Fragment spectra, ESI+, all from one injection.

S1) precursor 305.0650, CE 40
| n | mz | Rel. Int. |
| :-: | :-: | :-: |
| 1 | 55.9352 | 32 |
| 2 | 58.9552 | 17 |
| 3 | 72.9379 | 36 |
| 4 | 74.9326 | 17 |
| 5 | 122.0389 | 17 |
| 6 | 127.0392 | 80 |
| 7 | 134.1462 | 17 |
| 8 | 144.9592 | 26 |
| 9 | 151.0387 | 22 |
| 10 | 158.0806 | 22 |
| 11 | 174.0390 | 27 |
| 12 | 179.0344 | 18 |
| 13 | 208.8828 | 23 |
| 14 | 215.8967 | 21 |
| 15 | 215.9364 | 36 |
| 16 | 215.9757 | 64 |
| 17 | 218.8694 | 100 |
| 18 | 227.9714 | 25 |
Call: Reads as inorganic or metal-containing ion. The spectrum may be mixed. Retention time: 2.9 min.

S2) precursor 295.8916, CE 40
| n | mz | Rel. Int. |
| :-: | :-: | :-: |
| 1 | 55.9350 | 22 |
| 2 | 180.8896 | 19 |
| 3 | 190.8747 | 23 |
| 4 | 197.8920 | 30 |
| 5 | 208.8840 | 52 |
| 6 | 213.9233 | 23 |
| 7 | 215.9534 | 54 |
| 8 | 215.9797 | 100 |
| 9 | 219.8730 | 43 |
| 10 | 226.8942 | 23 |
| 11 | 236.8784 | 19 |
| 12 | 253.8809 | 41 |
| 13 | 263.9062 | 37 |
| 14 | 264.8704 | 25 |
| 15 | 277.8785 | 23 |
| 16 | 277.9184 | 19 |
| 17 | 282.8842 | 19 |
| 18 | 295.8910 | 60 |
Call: Reads as inorganic or metal-containing ion. The spectrum may be mixed. Retention time: 2.9 min.

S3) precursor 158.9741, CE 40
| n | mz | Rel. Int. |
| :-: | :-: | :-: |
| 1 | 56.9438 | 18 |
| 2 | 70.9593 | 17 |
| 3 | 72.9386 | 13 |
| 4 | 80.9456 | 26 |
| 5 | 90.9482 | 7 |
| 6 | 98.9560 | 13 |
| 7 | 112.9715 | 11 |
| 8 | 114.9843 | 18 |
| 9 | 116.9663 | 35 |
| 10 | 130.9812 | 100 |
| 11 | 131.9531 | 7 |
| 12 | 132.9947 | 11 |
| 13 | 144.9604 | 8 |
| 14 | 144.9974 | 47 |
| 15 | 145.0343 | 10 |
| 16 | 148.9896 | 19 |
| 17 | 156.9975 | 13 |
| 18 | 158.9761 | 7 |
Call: Reads as inorganic or metal-containing ion. The spectrum may be mixed. Retention time: 2.8 min.

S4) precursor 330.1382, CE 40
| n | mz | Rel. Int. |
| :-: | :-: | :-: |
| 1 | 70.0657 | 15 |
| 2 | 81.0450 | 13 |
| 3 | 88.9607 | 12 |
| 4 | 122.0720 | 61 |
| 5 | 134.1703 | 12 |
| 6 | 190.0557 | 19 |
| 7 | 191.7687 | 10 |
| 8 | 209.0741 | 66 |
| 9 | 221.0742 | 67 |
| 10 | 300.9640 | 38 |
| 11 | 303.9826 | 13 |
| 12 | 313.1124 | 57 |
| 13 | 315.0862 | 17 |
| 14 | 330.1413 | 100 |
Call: Tentative formulas, best first: C16H20N5OS+ (65% of fragment height); C18H21ClN3O+ (65% of fragment height). If right, neutral C16H19N5OS, [M+H]+. Assuming C16H20N5OS+: peaks explained: 313.1124 C16H17N4OS+, 221.0742 C11H13N2OS+, 209.0741 C10H13N2OS+, 122.0720 C6H8N3+, 81.0450 C4H5N2+, 70.0657 C4H8N+. Mass differences fit NH3 to 313.1124. Retention time: 2.8 min.

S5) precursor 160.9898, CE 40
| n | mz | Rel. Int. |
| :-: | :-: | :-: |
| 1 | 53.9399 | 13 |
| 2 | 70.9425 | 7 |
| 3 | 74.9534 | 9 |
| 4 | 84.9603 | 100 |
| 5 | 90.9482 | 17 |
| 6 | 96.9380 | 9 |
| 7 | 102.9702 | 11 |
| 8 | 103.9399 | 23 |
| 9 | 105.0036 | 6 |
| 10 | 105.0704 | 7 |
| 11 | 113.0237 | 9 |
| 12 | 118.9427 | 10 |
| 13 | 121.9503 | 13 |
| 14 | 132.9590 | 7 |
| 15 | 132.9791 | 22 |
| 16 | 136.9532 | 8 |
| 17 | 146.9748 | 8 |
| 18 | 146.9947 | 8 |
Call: Reads as inorganic or metal-containing ion. The spectrum may be mixed. Retention time: 2.8 min.

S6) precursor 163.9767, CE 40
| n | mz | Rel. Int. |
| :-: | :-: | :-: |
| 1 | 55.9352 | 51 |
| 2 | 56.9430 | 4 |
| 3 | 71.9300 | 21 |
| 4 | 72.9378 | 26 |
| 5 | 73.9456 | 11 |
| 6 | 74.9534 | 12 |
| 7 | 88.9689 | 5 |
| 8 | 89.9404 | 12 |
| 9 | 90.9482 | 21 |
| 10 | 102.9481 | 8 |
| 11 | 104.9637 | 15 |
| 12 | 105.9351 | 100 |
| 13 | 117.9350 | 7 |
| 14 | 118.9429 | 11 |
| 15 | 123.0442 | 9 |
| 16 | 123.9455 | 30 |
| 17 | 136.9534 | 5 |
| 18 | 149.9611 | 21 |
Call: Reads as inorganic or metal-containing ion. Retention time: 2.8 min.

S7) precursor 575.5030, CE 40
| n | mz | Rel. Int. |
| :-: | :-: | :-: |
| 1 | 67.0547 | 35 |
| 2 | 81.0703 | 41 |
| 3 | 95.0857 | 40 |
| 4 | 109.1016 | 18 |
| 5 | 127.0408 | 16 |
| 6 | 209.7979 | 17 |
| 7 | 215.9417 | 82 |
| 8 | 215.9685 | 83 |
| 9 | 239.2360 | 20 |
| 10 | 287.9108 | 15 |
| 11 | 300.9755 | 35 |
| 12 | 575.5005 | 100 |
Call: By mass alone: 109.1016 C8H13+, 95.0857 C7H11+, 81.0703 C6H9+, 67.0547 C5H7+. Retention time: 2.8 min.

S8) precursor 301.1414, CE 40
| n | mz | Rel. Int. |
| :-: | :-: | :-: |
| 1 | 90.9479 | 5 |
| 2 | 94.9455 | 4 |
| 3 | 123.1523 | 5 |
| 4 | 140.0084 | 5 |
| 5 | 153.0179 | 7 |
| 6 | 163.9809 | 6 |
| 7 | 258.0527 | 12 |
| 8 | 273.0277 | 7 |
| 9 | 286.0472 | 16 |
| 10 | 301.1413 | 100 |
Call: The ion is C16H22NaO4+. This ion alone may not settle the call. Retention time: 2.8 min.

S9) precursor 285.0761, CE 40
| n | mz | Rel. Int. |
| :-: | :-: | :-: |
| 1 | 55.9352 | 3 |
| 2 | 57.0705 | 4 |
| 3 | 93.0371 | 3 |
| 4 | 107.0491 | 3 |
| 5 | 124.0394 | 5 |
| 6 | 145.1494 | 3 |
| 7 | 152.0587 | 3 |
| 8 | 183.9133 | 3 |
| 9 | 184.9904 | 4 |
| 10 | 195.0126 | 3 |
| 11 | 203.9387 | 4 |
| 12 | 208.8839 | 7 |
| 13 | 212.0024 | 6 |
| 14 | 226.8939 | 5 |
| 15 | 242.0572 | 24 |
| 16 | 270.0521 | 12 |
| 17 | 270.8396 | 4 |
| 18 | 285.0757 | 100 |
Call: Tentatively Acacetin, COc1ccc(-c2cc(=O)c3c(O)cc(O)cc3o2)cc1 or a related isomer (C16H12O5, [M+H]+). The spectrum may be mixed. Retention time: 2.8 min.

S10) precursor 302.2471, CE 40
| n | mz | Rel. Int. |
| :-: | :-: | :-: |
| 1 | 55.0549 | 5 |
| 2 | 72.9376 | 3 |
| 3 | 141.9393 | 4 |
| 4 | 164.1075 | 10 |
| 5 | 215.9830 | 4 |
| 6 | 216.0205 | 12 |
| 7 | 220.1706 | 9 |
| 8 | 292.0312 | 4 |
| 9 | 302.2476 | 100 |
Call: Tentative composition C20H32NO+. This scan alone may not settle the call. Retention time: 2.8 min.

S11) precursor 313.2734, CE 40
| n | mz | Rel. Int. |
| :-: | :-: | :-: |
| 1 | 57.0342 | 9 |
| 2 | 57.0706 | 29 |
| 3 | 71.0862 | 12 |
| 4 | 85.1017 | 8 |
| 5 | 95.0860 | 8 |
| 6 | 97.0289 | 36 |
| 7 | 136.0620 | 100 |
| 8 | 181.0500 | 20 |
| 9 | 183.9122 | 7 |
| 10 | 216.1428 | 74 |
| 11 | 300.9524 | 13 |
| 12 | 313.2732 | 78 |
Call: Tentative composition C19H37O3+. The call may need more than this one scan. Some main peaks are unassigned, so the spectrum may be mixed. Retention time: 2.9 min.

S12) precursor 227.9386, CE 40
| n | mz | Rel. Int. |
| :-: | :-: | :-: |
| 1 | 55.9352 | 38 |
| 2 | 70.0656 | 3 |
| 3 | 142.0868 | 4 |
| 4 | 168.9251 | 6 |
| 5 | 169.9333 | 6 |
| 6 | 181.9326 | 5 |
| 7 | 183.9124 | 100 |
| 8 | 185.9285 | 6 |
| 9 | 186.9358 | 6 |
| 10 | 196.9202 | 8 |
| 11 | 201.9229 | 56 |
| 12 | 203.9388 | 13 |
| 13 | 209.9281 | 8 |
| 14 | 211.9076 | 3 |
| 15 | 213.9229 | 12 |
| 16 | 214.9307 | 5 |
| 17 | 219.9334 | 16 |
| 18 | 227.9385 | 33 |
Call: Reads as inorganic or metal-containing ion. Retention time: 2.8 min.

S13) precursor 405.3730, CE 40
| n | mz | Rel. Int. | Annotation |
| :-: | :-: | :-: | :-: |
| 1 | 57.0707 | 27 | C4H9+ |
| 2 | 71.0861 | 26 | C5H11+ |
| 3 | 85.1022 | 14 | C6H13+ |
| 4 | 159.0415 | 14 |  |
| 5 | 277.2216 | 13 |  |
| 6 | 300.9787 | 24 |  |
| 7 | 405.3741 | 100 | C27H49O2+ (precursor) |
Call: Tentative composition C27H49O2+. This scan alone may not settle the call. Retention time: 2.8 min.

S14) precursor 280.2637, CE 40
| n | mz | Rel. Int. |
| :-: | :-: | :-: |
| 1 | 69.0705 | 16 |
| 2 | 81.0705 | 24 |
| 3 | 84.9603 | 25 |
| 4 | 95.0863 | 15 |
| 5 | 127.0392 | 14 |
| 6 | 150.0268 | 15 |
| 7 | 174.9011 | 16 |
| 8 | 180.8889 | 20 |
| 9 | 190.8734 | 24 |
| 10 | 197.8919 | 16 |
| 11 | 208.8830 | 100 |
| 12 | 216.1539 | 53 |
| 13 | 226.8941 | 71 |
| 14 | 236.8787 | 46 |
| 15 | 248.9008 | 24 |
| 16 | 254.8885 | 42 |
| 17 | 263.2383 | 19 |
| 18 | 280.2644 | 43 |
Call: Tentative composition C18H34NO+. The call may need more than this one scan. Some main peaks are unassigned, so the spectrum may be mixed. The spectrum may be mixed. Retention time: 2.8 min.

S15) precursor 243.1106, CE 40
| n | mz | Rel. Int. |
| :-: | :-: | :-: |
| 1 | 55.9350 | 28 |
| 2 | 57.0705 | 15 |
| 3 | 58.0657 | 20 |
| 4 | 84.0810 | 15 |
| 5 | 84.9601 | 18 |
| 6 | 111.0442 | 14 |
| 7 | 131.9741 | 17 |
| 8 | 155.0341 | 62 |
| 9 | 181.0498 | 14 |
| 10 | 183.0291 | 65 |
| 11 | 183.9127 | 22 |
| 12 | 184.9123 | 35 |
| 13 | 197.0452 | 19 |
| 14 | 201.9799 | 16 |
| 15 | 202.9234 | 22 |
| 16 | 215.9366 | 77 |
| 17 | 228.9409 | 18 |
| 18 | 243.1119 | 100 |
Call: The ion is C12H16N2NaO2+. This ion alone may not settle the call. The spectrum may be mixed. Retention time: 2.8 min.

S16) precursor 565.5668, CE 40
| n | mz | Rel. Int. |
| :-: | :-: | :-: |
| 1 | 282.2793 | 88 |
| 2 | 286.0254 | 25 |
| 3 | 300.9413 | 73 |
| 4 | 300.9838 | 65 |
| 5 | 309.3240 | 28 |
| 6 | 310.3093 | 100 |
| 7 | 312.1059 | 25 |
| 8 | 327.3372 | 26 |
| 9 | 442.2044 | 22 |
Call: Tentative composition C36H73N2O2+. Retention time: 2.8 min.

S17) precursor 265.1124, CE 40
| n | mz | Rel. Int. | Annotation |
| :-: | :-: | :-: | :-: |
| 1 | 55.9351 | 8 |  |
| 2 | 69.0703 | 7 | C5H9+ |
| 3 | 72.9377 | 10 |  |
| 4 | 81.0453 | 7 | C4H5N2+ |
| 5 | 84.9600 | 12 |  |
| 6 | 95.0861 | 6 | C7H11+ |
| 7 | 122.0714 | 100 | C6H8N3+ |
| 8 | 123.0554 | 6 | C6H7N2O+ |
| 9 | 144.0475 | 26 | C6H10NOS+ |
| 10 | 190.8726 | 7 |  |
| 11 | 208.8831 | 25 |  |
| 12 | 208.9597 | 6 |  |
| 13 | 220.8835 | 8 |  |
| 14 | 226.8940 | 9 |  |
| 15 | 236.8794 | 8 |  |
| 16 | 236.9901 | 5 |  |
| 17 | 237.9088 | 7 |  |
| 18 | 265.1128 | 21 | C12H17N4OS+ (precursor) |
Call: Tentative composition C12H17N4OS+. Class: Diazines. The spectrum may be mixed. Retention time: 2.8 min.

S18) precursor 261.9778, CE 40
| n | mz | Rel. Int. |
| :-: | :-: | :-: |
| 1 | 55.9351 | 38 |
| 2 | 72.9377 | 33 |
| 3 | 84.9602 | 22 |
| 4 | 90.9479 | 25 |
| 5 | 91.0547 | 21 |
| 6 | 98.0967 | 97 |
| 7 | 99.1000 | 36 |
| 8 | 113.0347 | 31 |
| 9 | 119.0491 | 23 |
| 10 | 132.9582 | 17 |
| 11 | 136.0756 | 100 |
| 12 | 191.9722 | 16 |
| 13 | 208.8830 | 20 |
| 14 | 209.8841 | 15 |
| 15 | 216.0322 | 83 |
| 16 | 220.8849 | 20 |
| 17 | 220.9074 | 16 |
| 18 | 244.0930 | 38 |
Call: Reads as inorganic or metal-containing ion. This scan alone may not settle the call. The spectrum may be mixed. Retention time: 2.8 min.

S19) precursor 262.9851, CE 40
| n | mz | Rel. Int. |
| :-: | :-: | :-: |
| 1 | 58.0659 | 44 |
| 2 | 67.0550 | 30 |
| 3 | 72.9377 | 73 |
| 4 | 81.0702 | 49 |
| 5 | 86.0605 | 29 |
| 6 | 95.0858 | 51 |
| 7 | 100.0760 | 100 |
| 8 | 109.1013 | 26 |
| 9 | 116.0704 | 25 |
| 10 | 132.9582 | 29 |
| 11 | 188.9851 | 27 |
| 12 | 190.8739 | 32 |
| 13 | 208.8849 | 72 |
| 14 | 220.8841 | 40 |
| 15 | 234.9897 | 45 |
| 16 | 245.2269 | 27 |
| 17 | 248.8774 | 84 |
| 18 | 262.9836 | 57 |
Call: Mass differences fit CO to 234.9897. By mass alone: 58.0659 C3H8N+. The spectrum may be mixed. Retention time: 2.9 min.

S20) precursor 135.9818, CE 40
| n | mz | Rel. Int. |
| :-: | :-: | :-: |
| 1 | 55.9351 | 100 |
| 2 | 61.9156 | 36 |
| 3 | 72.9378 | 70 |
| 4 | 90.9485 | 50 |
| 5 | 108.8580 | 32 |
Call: Reads as inorganic or metal-containing ion. The spectrum may be mixed. Retention time: 2.8 min.

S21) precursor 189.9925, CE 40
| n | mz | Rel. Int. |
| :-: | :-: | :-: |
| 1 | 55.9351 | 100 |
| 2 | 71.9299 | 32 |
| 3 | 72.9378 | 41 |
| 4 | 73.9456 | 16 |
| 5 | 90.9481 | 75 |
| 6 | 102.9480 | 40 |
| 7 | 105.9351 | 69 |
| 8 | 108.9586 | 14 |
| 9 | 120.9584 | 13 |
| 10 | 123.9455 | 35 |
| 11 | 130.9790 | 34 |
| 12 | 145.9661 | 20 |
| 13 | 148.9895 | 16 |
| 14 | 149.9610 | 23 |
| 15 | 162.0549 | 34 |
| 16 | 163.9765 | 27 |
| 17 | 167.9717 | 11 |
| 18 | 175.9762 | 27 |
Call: Reads as inorganic or metal-containing ion. Retention time: 2.8 min.

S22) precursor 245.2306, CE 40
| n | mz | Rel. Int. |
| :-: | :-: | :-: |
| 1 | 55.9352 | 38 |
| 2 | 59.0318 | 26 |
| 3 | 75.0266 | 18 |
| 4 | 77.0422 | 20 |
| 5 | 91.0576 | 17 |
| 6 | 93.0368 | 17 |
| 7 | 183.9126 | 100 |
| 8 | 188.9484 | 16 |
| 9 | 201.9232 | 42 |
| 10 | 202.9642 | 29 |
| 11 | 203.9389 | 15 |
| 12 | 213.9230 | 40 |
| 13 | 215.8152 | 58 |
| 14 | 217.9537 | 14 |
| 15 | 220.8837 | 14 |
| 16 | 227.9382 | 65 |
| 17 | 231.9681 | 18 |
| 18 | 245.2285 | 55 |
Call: No confident match or formula. The spectrum may be mixed. Retention time: 2.9 min.

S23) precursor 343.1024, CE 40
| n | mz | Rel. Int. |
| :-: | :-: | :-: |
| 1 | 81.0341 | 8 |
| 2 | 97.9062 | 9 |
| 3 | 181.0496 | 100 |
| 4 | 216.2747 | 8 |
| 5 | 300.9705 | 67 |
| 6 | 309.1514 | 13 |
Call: Mass differences fit C6H10O5 to 181.0496. By mass alone: 81.0341 C5H5O+. Retention time: 2.8 min.

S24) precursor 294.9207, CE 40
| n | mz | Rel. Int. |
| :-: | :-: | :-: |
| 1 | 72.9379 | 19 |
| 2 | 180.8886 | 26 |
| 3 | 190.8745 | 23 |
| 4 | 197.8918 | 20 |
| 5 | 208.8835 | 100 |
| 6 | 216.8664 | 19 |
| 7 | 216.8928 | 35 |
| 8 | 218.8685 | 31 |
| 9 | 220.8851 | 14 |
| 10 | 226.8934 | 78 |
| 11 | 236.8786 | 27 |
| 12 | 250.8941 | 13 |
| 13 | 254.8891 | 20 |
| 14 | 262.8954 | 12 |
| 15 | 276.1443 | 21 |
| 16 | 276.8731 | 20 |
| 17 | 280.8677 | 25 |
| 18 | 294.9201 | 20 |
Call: Reads as inorganic or metal-containing ion. The spectrum may be mixed. Retention time: 2.8 min.

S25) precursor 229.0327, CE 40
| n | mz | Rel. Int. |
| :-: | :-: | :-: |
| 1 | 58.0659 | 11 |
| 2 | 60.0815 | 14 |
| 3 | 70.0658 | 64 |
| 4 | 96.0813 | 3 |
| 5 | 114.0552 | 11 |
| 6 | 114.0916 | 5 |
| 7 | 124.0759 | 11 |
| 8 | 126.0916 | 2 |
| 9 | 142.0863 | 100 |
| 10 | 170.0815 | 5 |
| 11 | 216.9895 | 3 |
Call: Unknown. The spectrum may be mixed. Retention time: 2.8 min.

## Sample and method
Source: Triticum aestivum
Mass spectrometer: Thermo Q Exactive HF-X Orbitrap
Run details: strain: Zhengmai 7698; material: grain; extract: 80% methanol; method: positive polarity, C18; sample source: wheat grains; cultivar: ZM7698
Project: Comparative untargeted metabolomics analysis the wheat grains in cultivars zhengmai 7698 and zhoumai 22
